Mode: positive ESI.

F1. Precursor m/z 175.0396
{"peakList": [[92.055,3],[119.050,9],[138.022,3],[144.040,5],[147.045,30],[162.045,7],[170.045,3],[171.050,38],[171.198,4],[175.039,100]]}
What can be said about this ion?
Best ion formula, uncertain: C10H7O3+. RT 286 s.

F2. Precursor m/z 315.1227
{"peakList": [[80.950,6],[105.035,12],[139.115,10],[149.061,100,"C9H9O2+"],[150.063,14],[151.061,6,"C5H11O5+"],[197.016,11],[214.008,7],[251.101,8],[273.097,7]]}
Best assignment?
Tentatively Diethylene glycol dibenzoate, O=C(OCCOCCOC(=O)c1ccccc1)c1ccccc1 (C18H18O5, [M+H]+). This scan alone may not settle the call. RT 268 s.
Possible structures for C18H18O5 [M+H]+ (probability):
Diethylene glycol dibenzoate, O=C(OCCOCCOC(=O)c1ccccc1)c1ccccc1, p=0.53
3,9,10-trimethoxypterocarpan, COc1ccc2c(c1)OCC1c3ccc(OC)c(OC)c3OC21, p=0.03
none of these, p=0.44

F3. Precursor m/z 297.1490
{"peakList": [[103.077,10],[107.087,9],[119.049,9,"C8H7O+"],[123.116,25,"C9H15+"],[147.045,33,"C9H7O2+"],[155.145,10],[175.039,100,"C10H7O3+"],[176.046,24],[218.098,11],[297.150,68,"C19H21O3+ (precursor)"]]}
Best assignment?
Ion C19H21O3+, likely [M+H]+ of C19H20O3; structure open. RT 289 s.

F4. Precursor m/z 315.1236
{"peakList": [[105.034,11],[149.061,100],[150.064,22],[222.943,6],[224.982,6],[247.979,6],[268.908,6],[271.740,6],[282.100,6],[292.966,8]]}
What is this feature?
Best ion formula, uncertain: C18H19O5+. This scan alone may not settle the call. RT 243 s.

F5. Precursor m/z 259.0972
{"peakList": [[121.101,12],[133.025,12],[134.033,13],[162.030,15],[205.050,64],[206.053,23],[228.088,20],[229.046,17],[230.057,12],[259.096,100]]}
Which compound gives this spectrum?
Ion C15H15O4+, likely [M+H]+ of C15H14O4; structure open. RT 306 s.

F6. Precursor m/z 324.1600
{"peakList": [[105.034,100,"C7H5O+"],[106.038,6],[131.052,2],[160.075,3],[202.122,11,"C13H16NO+"],[203.126,3],[277.075,3],[306.139,4],[324.159,24,"C20H22NO3+ (precursor)"]]}
Which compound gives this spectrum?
Ion C20H22NO3+, likely [M+H]+ of C20H21NO3; structure open. This scan alone may not settle the call. RT 271 s.

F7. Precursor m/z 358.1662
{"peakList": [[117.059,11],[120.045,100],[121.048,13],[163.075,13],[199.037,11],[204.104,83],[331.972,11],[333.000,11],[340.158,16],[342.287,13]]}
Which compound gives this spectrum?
Ion formula C20H24NO5+; adduct and structure open. This scan alone may not settle the call. RT 312 s.

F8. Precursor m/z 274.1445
{"peakList": [[87.049,11],[144.085,16],[188.079,10],[202.093,16],[224.105,15,"C15H14NO+ loss of CH6O2"],[226.087,38,"C14H12NO2+ loss of C2H8O"],[229.081,17],[229.995,10],[256.134,100,"C16H18NO2+ loss of H2O"],[272.097,24]]}
What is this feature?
Ion C16H20NO3+, likely [M+H]+ of C16H19NO3; structure open. RT 269 s.

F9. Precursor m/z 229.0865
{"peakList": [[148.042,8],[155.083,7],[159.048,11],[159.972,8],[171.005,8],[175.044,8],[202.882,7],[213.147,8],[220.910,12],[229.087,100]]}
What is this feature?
Ion formula C14H13O3+; adduct and structure open. This scan alone may not settle the call. RT 303 s.

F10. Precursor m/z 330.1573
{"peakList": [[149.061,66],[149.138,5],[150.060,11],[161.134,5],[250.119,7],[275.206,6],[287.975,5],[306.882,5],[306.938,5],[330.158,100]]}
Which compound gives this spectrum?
Ion formula C19H21N3NaO+; adduct and structure open. Another ion of the same compound would help confirm this. RT 312 s.

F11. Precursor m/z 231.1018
{"peakList": [[84.057,11],[99.083,12],[131.048,18,"C9H7O+"],[161.063,13],[175.036,27],[189.055,97,"C11H9O3+ loss of C3H6"],[191.068,13],[203.069,36,"C12H11O3+ loss of C2H4"],[229.079,17],[231.102,100,"C14H15O3+ (precursor)"]]}
What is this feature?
Ion C14H15O3+, likely [M+H]+ of C14H14O3; structure open. RT 294 s.

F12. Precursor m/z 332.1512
{"peakList": [[105.035,16],[149.061,100,"C9H9O2+"],[173.919,7],[208.994,9],[237.014,7],[238.920,10],[262.939,11],[293.187,9],[302.066,14],[305.027,8]]}
What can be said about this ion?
[M+NH4]+ of C18H18O5, probably Diethylene glycol dibenzoate, O=C(OCCOCCOC(=O)c1ccccc1)c1ccccc1. This scan alone may not settle the call. RT 297 s.
Possible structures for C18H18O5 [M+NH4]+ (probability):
Diethylene glycol dibenzoate, O=C(OCCOCCOC(=O)c1ccccc1)c1ccccc1, p=0.73
none of these, p=0.27

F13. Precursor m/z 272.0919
{"peakList": [[214.050,45,"C12H8NO3+ loss of C3H6O"],[226.125,14],[228.063,11],[238.910,9],[242.047,17,"C13H8NO4+ loss of C2H6"],[243.049,13],[256.034,11],[257.069,100],[258.071,18],[272.094,91,"C15H14NO4+ (precursor)"]]}
Best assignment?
Best ion formula, uncertain: C15H14NO4+. This scan alone may not settle the call. RT 280 s.

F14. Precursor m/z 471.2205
{"peakList": [[197.980,6],[199.973,2],[227.089,16],[245.139,6,"C12H21O5+"],[267.115,4],[268.126,2],[334.983,4],[383.372,2],[430.987,5],[471.221,100,"C21H36NaO10+ (precursor)"]]}
Which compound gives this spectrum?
Ion C21H36NaO10+, likely [M+Na]+ of C21H36O10; structure open. This scan alone may not settle the call. RT 255 s.

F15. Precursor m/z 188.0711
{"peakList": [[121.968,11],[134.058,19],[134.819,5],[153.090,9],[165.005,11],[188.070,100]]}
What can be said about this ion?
Best ion formula, uncertain: C11H10NO2+. This scan alone may not settle the call. RT 292 s.

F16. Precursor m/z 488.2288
{"peakList": [[134.061,19],[161.059,28,"C10H9O2+"],[188.070,71,"C11H10NO2+"],[244.134,100,"C15H18NO2+"],[245.136,12],[319.177,12,"C15H27O7+"],[425.200,23],[427.209,17,"C25H31O6+ loss of CH3NO2"],[471.200,54,"C26H31O8+ loss of NH3"],[472.212,14]]}
What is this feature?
Best ion formula, uncertain: C26H34NO8+. RT 291 s.

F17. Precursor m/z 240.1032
{"peakList": [[89.000,5],[95.087,5],[120.084,4],[121.028,100,"C7H5O2+"],[122.034,13],[133.091,6],[163.072,5],[195.068,5],[240.105,33]]}
Annotation?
Best ion formula, uncertain: C15H14NO2+. This scan alone may not settle the call. RT 276 s.

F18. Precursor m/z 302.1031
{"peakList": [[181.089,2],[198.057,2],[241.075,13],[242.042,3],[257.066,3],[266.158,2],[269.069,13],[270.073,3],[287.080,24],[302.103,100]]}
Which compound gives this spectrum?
Ion C16H16NO5+, likely [M+H]+ of C16H15NO5; structure open. RT 264 s.
Possible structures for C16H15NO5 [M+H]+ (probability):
1,3-dihydroxy-2,4-dimethoxy-10-methylacridin-9-one, COc1c(O)c(OC)c2c(c1O)c(=O)c1ccccc1n2C, p=0.15
grandisine I, COc1cc(O)c2c(=O)c3ccc(OC)c(O)c3n(C)c2c1, p=0.05
COc1c(OC)c(O)c2c(c1O)c(=O)c1ccccc1n2C, p=0.05
none of these, p=0.75

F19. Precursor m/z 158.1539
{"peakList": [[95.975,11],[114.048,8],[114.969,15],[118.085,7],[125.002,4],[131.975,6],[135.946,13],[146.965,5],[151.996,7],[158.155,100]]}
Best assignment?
Best ion formula, uncertain: C9H20NO+. RT 278 s.

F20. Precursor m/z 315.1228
{"peakList": [[105.036,9],[149.061,100,"C9H9O2+"],[150.062,10],[227.056,7],[256.939,6],[259.027,7],[263.076,13],[273.077,10,"C15H13O5+ loss of C3H6"],[311.852,7],[313.054,47]]}
Best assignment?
[M+H]+ of C18H18O5, probably Diethylene glycol dibenzoate, O=C(OCCOCCOC(=O)c1ccccc1)c1ccccc1. This scan alone may not settle the call. RT 260 s.
Possible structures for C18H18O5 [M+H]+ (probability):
Diethylene glycol dibenzoate, O=C(OCCOCCOC(=O)c1ccccc1)c1ccccc1, p=0.86
none of these, p=0.14

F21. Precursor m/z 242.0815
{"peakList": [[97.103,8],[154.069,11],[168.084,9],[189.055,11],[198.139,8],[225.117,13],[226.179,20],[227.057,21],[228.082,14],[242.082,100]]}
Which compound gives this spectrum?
Ion formula C14H12NO3+; adduct and structure open. This scan alone may not settle the call. RT 257 s.

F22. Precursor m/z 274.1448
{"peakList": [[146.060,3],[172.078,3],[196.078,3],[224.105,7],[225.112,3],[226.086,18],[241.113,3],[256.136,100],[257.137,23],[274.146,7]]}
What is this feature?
Ion formula C16H20NO3+; adduct and structure open. This scan alone may not settle the call. RT 265 s.

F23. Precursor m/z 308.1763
{"peakList": [[116.051,3],[134.060,100,"C8H8NO+"],[135.064,7],[144.081,11,"C10H10N+"],[165.102,3],[175.124,4],[308.176,62,"C19H22N3O+ (precursor)"]]}
Annotation?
[M+H]+ of C19H21N3O, probably Evodiamide, CNc1ccccc1C(=O)N(C)CCc1c[nH]c2ccccc12. RT 312 s.
Possible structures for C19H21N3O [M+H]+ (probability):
Evodiamide, CNc1ccccc1C(=O)N(C)CCc1c[nH]c2ccccc12, p=0.74
none of these, p=0.26

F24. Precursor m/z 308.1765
{"peakList": [[116.050,4,"C8H6N+"],[134.060,100,"C8H8NO+"],[135.064,7],[144.081,10,"C10H10N+"],[165.105,2],[175.125,4],[308.176,64,"C19H22N3O+ (precursor)"]]}
Best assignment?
[M+H]+ of C19H21N3O, probably Evodiamide, CNc1ccccc1C(=O)N(C)CCc1c[nH]c2ccccc12. RT 313 s.
Possible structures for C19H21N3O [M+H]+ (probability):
Evodiamide, CNc1ccccc1C(=O)N(C)CCc1c[nH]c2ccccc12, p=0.74
none of these, p=0.26

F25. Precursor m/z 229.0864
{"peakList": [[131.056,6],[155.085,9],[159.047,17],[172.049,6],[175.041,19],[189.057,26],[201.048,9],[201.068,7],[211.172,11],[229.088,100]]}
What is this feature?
Precursor loses C2H2O3 to 155.085. No formula scored well. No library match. RT 293 s.

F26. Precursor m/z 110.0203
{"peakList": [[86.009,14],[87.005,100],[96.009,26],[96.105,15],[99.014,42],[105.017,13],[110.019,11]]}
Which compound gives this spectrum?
Probably not a sample metabolite as such: magnesium adduct ion, MgC2H7O2Na+. This scan alone may not settle the call. RT 255 s.

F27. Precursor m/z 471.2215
{"peakList": [[215.030,1],[227.091,11,"C11H15O5+"],[228.096,2],[245.140,6,"C12H21O5+"],[267.121,6],[268.122,3],[347.051,1],[432.192,1],[433.236,2],[471.220,100,"C21H36NaO10+ (precursor)"]]}
What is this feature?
Best ion formula, uncertain: C21H36NaO10+. This scan alone may not settle the call. RT 251 s.

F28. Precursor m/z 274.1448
{"peakList": [[181.088,6],[209.079,5],[209.964,5],[211.058,5],[216.943,4],[224.107,29,"C15H14NO+ loss of CH6O2"],[226.088,46],[256.135,100,"C16H18NO2+ loss of H2O"],[257.138,21],[274.145,13,"C16H20NO3+ (precursor)"]]}
Best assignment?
Ion C16H20NO3+, likely [M+H]+ of C16H19NO3; structure open. This scan alone may not settle the call. RT 265 s.

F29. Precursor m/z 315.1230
{"peakList": [[110.071,11],[141.035,11],[149.060,100,"C9H9O2+"],[150.062,19],[187.059,13,"C8H11O5+"],[229.055,11],[255.136,10],[260.048,12],[273.889,10],[274.968,10]]}
Annotation?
[M+H]+ of C18H18O5, probably Diethylene glycol dibenzoate, O=C(OCCOCCOC(=O)c1ccccc1)c1ccccc1. This scan alone may not settle the call. RT 261 s.
Possible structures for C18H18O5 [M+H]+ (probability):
Diethylene glycol dibenzoate, O=C(OCCOCCOC(=O)c1ccccc1)c1ccccc1, p=0.84
none of these, p=0.16

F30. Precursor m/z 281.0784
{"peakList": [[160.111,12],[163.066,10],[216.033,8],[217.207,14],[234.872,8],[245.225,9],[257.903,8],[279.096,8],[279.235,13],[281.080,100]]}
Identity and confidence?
Best ion formula, uncertain: C15H14NaO4+. Another ion of the same compound would help confirm this. RT 294 s.

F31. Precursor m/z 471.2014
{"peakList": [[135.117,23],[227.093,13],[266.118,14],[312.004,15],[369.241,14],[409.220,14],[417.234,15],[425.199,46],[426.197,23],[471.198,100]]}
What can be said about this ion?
Ion formula C26H31O8+; adduct and structure open. This scan alone may not settle the call. RT 291 s.

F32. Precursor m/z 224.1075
{"peakList": [[105.034,80,"C7H5O+"],[106.036,2],[114.118,2],[176.981,3],[199.996,3],[200.993,2],[201.944,2],[205.194,2],[224.108,100,"C15H14NO+ (precursor)"]]}
Identity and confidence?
Ion formula C15H14NO+; adduct and structure open. This scan alone may not settle the call. RT 283 s.

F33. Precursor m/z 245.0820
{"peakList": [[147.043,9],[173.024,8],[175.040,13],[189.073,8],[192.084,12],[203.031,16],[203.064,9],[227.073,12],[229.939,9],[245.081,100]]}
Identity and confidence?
Ion formula C14H13O4+; adduct and structure open. This scan alone may not settle the call. RT 277 s.

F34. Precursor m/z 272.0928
{"peakList": [[154.066,6,"C11H8N+"],[183.073,7],[188.069,7,"C11H10NO2+ loss of C4H4O2"],[214.048,19,"C12H8NO3+ loss of C3H6O"],[214.976,6],[228.052,8],[257.068,100],[257.170,7],[258.073,15],[272.092,65,"C15H14NO4+ (precursor)"]]}
Which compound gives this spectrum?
Best ion formula, uncertain: C15H14NO4+. This scan alone may not settle the call. RT 262 s.

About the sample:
Sample origin: Citrus sinensis
Mass spectrometer: maXis 4G
Preparation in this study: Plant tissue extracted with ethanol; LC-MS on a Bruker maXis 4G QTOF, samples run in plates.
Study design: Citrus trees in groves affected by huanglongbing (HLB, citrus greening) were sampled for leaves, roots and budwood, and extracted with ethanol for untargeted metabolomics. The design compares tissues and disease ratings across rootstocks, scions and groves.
Hlb disease rating: 1
Genotype: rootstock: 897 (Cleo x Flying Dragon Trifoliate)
Strain: Ruby Red
Health: Non-Survivor
Material: Roots
Data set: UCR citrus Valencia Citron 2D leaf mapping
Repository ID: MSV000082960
